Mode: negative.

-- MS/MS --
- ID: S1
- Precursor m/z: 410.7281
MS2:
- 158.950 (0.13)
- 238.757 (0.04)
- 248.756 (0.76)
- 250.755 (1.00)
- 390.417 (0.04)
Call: Likely inorganic or metal-containing ion. Estimated probability 0.80. It comes off at 5.2 min.

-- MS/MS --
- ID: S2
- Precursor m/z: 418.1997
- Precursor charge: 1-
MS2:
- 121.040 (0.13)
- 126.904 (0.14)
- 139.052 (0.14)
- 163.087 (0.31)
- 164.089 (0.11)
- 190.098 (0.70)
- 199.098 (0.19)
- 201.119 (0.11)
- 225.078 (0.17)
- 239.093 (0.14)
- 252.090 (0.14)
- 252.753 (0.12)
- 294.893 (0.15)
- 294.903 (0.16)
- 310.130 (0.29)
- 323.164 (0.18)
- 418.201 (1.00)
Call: Ion C22H24N7O2-, likely [M-H]- of C22H25N7O2; structure open. Estimated probability 0.71. It comes off at 5.4 min.
Fragment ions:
- 121.040: C6H5N2O-
- 139.052: C6H7N2O2-
- 163.087: C7H9N5-•
- 190.098: C10H12N3O-
- 199.098: C11H11N4-
- 225.078: C12H9N4O-
- 239.093: C13H11N4O-
- 252.090: C13H10N5O-
- 323.164: C19H21N3O2-•
- 418.201: C22H24N7O2- (precursor)

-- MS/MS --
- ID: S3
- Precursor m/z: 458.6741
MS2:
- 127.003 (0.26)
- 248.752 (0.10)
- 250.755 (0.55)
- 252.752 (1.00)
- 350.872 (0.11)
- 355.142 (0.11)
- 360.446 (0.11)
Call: Likely inorganic or metal-containing ion. Estimated probability 0.80. It comes off at 5.3 min.

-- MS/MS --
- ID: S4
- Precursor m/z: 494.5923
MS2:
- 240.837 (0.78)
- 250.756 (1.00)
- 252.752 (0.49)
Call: Likely inorganic or metal-containing ion. Estimated probability 0.80. It comes off at 5.5 min.

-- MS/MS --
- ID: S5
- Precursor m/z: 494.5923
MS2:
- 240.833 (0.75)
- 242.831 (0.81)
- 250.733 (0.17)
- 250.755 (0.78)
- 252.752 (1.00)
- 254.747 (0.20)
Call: Likely inorganic or metal-containing ion. Estimated probability 0.80. It comes off at 5.6 min.

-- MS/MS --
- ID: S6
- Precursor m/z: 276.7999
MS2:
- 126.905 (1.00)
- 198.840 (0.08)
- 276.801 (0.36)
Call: Likely inorganic or metal-containing ion. A better scan would help confirm this. Estimated probability 0.78. It comes off at 0.9 min.

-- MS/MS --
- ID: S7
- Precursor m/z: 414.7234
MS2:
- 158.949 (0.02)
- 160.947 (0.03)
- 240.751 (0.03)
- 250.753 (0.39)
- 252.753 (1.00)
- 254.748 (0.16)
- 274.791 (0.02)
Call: Likely inorganic or metal-containing ion. Estimated probability 0.80. It comes off at 5.2 min.

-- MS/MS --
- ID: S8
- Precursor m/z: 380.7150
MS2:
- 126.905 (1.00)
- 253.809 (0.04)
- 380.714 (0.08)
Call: Likely inorganic or metal-containing ion. A better scan would help confirm this. Estimated probability 0.78. It comes off at 0.7 min.

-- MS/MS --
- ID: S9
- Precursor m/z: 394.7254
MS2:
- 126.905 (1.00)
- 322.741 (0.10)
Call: Likely inorganic or metal-containing ion. A better scan would help confirm this. Estimated probability 0.78. It comes off at 5.3 min.

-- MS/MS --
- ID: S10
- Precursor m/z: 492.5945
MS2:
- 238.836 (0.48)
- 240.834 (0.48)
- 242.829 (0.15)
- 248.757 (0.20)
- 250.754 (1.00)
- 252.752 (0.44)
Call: Likely inorganic or metal-containing ion. Estimated probability 0.80. It comes off at 5.6 min.

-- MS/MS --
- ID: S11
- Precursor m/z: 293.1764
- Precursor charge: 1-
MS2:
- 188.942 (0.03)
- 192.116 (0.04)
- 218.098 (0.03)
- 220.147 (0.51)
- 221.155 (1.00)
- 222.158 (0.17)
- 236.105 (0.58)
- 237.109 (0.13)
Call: [M-H]- of C17H26O4; a weak lead is CC(C)(C)C1=CC(O)(CCC(=O)O)C=C(C(C)(C)C)C1=O or something close to it. Estimated probability 0.51. It comes off at 5.5 min.
Possible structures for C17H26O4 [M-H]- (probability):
- CC(C)(C)C1=CC(O)(CCC(=O)O)C=C(C(C)(C)C)C1=O: 0.44
- 2-(3,5-ditert-butyl-4-hydroxyphenoxy)propanoic acid, CC(Oc1cc(C(C)(C)C)c(O)c(C(C)(C)C)c1)C(=O)O: 0.10
- not listed: 0.46
Fragment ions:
- 220.147: C14H20O2-•
- 221.155: C14H21O2-
- 236.105: C13H16O4-•

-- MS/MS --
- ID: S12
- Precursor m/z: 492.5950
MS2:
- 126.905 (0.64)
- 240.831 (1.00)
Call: Likely inorganic or metal-containing ion. A better scan would help confirm this. Estimated probability 0.78. It comes off at 5.5 min.

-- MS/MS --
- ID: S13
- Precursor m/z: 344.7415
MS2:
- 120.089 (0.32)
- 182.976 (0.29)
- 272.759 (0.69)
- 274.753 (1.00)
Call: Likely inorganic or metal-containing ion. A better scan would help confirm this. Estimated probability 0.75. It comes off at 5.2 min.

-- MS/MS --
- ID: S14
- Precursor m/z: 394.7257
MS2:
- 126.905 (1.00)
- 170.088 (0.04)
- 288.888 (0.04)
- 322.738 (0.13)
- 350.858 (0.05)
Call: Likely inorganic or metal-containing ion. A better scan would help confirm this. Estimated probability 0.78. It comes off at 5.3 min.

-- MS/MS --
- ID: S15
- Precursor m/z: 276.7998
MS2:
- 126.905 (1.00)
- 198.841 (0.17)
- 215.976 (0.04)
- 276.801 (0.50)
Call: Likely inorganic or metal-containing ion. A better scan would help confirm this. Estimated probability 0.78. It comes off at 0.8 min.

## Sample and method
Species: Asparagopsis taxiformis
MS platform: Bruker timsTOF
Sampling year: 2023
Material: gametophyte thalli
Extract: crude extract
Time: Winter
Run details: fractiontype: Crude
Study: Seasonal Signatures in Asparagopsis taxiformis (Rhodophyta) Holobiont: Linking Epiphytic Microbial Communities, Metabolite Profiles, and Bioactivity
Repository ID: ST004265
